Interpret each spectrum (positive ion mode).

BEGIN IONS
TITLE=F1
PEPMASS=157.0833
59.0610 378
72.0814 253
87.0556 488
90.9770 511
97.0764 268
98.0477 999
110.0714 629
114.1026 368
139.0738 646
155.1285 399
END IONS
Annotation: By mass alone: 110.0714 C5H8N3+, 97.0764 C5H9N2+, 87.0556 C3H7N2O+. No confident formula. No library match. tR 1255 s.

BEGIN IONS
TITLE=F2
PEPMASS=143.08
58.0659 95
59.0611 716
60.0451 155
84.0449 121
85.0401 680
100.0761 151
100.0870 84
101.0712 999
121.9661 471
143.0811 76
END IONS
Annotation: By mass alone: 101.0712 C4H9N2O+, 100.0761 C5H10NO+, 85.0401 C3H5N2O+, 84.0449 C4H6NO+, 60.0451 C2H6NO+, 59.0611 C2H7N2+, 58.0659 C3H8N+. No confident formula. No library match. tR 1258 s.

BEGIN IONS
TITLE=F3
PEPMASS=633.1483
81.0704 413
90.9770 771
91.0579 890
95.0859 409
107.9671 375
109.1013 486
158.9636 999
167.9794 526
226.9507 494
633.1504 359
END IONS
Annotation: By mass alone: 109.1013 C8H13+, 95.0859 C7H11+, 81.0704 C6H9+. No confident formula. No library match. tR 1260 s.

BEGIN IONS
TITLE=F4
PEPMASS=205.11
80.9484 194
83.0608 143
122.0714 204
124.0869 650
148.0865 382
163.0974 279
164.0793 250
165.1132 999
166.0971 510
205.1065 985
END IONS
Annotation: By mass alone: 124.0869 C6H10N3+, 122.0714 C6H8N3+, 83.0608 C4H7N2+. No confident formula. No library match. tR 1260 s.

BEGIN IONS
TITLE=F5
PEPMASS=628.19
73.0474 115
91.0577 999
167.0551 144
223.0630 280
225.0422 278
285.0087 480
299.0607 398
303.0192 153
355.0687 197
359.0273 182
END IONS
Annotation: Reads as siloxane background ion. Confidence 0.95. tR 1261 s.

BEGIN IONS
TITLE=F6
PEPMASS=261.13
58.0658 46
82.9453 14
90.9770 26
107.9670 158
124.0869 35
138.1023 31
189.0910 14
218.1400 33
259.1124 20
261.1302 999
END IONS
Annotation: By mass alone: 138.1023 C7H12N3+, 58.0658 C3H8N+. No confident formula. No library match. tR 1262 s.

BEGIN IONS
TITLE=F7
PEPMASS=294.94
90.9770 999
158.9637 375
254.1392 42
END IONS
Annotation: Reads as inorganic or metal-containing ion. Confidence 0.80. tR 1265 s.

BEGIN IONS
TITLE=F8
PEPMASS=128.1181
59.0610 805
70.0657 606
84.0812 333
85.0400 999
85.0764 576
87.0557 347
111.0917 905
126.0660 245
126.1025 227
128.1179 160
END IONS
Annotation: By mass alone: 126.1025 C6H12N3+, 111.0917 C6H11N2+, 85.0764 C4H9N2+, 84.0812 C5H10N+, 70.0657 C4H8N+, 59.0610 C2H7N2+. No confident formula. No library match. tR 1265 s.

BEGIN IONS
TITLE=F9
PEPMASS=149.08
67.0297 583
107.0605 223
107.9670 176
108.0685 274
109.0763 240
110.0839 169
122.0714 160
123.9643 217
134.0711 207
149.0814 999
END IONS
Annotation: By mass alone: 134.0711 C7H8N3+, 67.0297 C3H3N2+. No confident formula. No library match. tR 1266 s.

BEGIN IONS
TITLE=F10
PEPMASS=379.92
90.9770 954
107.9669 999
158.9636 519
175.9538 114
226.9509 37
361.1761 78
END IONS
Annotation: Reads as inorganic or metal-containing ion. Confidence 0.80. tR 1267 s.

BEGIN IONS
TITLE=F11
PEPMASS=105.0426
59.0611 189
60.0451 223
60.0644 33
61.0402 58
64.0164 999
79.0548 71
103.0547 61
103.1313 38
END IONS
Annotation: By mass alone: 60.0451 C2H6NO+. No confident formula. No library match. tR 1268 s.

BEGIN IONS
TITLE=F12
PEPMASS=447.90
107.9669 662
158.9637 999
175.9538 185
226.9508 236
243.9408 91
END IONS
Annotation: Reads as inorganic or metal-containing ion. Confidence 0.80. tR 1269 s.

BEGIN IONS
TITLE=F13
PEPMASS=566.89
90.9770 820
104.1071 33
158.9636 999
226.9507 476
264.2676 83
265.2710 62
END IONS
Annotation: Reads as inorganic or metal-containing ion. Confidence 0.80. tR 1270 s.

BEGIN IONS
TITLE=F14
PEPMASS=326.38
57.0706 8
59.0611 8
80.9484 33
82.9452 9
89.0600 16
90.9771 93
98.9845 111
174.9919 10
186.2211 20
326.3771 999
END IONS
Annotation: By mass alone: 89.0600 C4H9O2+, 59.0611 C2H7N2+, 57.0706 C4H9+. No confident formula. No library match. tR 1274 s.

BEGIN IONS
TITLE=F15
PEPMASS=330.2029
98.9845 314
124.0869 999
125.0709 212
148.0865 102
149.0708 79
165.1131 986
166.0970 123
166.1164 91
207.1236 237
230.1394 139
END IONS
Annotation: By mass alone: 124.0869 C6H10N3+. No confident formula. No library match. tR 1276 s.

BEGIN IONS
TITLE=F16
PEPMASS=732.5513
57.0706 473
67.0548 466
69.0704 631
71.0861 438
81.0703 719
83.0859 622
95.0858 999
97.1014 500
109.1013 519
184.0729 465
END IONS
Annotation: By mass alone: 109.1013 C8H13+, 97.1014 C7H13+, 95.0858 C7H11+, 83.0859 C6H11+, 81.0703 C6H9+, 71.0861 C5H11+, 69.0704 C5H9+, 67.0548 C5H7+, 57.0706 C4H9+. No confident formula. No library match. tR 1276 s.

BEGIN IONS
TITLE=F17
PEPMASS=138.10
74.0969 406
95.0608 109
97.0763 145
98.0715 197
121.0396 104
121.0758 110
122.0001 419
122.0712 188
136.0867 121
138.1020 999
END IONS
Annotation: By mass alone: 74.0969 C4H12N+. No confident formula. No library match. tR 1278 s.

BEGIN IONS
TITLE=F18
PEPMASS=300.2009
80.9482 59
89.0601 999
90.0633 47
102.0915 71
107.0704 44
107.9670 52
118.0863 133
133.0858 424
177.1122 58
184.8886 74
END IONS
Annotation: By mass alone: 118.0863 C5H12NO2+, 102.0915 C5H12NO+, 89.0601 C4H9O2+. No confident formula. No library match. tR 1279 s.

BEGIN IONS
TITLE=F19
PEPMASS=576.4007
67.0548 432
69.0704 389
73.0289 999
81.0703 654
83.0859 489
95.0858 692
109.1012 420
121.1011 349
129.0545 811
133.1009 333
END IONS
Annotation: By mass alone: 133.1009 C10H13+, 121.1011 C9H13+, 109.1012 C8H13+, 95.0858 C7H11+, 83.0859 C6H11+, 81.0703 C6H9+, 73.0289 C3H5O2+, 69.0704 C5H9+, 67.0548 C5H7+. No confident formula. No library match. tR 1280 s.

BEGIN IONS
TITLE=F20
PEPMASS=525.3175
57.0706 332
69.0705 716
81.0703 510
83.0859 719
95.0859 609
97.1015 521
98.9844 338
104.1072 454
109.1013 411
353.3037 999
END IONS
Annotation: By mass alone: 109.1013 C8H13+, 104.1072 C5H14NO+, 97.1015 C7H13+, 95.0859 C7H11+, 83.0859 C6H11+, 81.0703 C6H9+, 69.0705 C5H9+, 57.0706 C4H9+. No confident formula. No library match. tR 1283 s.

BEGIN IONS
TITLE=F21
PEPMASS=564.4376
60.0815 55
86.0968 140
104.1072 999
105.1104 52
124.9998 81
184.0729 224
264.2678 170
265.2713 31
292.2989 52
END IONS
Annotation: By mass alone: 104.1072 C5H14NO+, 86.0968 C5H12N+, 60.0815 C3H10N+. No confident formula. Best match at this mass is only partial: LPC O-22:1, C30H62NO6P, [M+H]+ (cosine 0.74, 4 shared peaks). tR 1284 s.

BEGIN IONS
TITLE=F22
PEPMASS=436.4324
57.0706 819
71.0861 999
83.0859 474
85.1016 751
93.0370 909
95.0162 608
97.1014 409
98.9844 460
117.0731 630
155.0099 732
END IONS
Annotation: By mass alone: 97.1014 C7H13+, 85.1016 C6H13+, 83.0859 C6H11+, 71.0861 C5H11+, 57.0706 C4H9+. No confident formula. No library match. tR 1284 s.

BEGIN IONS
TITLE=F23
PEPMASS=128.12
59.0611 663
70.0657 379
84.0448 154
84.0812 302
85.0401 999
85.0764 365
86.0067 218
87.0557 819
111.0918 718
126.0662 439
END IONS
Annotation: By mass alone: 111.0918 C6H11N2+, 85.0764 C4H9N2+, 84.0812 C5H10N+, 70.0657 C4H8N+, 59.0611 C2H7N2+. No confident formula. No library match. tR 1285 s.

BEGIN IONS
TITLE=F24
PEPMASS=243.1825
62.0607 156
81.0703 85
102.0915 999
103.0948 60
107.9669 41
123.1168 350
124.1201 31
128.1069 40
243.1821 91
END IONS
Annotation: By mass alone: 123.1168 C9H15+, 102.0915 C5H12NO+, 81.0703 C6H9+, 62.0607 C2H8NO+. No confident formula. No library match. tR 1288 s.

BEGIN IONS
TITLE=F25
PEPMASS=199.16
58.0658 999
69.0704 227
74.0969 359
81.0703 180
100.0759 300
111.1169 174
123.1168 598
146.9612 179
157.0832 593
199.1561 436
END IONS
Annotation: No confident formula. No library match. tR 1289 s.

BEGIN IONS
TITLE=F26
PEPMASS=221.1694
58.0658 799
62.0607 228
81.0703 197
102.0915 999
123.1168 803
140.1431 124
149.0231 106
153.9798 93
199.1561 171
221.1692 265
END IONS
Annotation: By mass alone: 102.0915 C5H12NO+, 62.0607 C2H8NO+, 58.0658 C3H8N+. No confident formula. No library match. tR 1290 s.

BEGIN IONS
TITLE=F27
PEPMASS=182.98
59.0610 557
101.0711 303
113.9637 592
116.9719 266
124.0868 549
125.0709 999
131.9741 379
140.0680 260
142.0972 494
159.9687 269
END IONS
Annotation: No confident formula. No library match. tR 1291 s.

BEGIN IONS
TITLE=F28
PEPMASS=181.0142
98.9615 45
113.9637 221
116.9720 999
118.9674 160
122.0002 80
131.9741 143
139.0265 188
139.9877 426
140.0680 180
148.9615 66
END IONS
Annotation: Reads as inorganic or metal-containing ion. Confidence 0.80. tR 1292 s.

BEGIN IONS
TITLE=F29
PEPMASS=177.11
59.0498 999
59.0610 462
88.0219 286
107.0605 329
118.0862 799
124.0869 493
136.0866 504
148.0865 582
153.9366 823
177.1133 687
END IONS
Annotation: By mass alone: 124.0869 C6H10N3+, 118.0862 C5H12NO2+, 59.0610 C2H7N2+. No confident formula. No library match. tR 1296 s.

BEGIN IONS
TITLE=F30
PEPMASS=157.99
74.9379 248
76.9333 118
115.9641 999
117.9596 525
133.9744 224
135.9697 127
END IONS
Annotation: Reads as inorganic or metal-containing ion. Confidence 0.80. tR 1301 s.

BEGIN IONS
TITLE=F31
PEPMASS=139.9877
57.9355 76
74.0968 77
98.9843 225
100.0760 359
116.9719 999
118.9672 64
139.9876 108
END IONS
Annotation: Reads as inorganic or metal-containing ion. A better scan would help confirm this. Confidence 0.78. tR 1301 s.

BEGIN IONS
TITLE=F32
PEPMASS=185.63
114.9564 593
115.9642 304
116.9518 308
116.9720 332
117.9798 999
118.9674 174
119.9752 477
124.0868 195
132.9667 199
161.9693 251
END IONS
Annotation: Reads as inorganic or metal-containing ion. Confidence 0.80. tR 1303 s.

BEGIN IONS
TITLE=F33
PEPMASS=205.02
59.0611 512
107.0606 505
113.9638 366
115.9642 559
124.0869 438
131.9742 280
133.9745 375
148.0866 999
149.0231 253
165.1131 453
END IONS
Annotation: No confident formula. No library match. tR 1303 s.

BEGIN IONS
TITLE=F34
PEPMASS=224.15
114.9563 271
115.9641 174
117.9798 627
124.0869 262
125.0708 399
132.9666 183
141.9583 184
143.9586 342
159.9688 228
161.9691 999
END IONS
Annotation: By mass alone: 124.0869 C6H10N3+. No confident formula. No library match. tR 1306 s.

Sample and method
Sample origin: Nostoc punctiforme
Acquired on: Q Exactive
Preparation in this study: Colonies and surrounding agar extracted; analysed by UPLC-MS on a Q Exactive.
Sample metadata: medium: BG110 agar (no nitrogen); extract: colony and surrounding agar; strain: ATCC 29133 (PCC 73102); genotype: wild type
Study: Nostoc punctiforme ATCC 29133
